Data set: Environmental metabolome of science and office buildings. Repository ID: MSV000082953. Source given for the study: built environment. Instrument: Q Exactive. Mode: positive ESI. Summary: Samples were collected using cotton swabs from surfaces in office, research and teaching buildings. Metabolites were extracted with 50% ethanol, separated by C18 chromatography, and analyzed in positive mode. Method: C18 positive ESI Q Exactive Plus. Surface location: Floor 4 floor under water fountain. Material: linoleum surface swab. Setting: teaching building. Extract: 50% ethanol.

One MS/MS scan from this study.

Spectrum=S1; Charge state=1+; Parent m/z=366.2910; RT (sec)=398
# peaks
57.069 (Intensität 1138) C4H9+,
71.085 (Intensität 1158) C5H11+,
89.060 (Intensität 2410),
91.054 (Intensität 3962) C7H7+,
195.123 (Intensität 1234),
238.253 (Intensität 2445) C16H32N+,
330.315 (Intensität 7979) C23H40N+ (loss of HCl),
331.318 (Intensität 1373),
349.296 (Intensität 1488),
366.292 (Intensität 10000) C23H41ClN+ (precursor)
END
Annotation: Likely formula C23H40ClN ([M+H]+, ion C23H41ClN+). A better scan would help confirm this. Confidence 0.79.
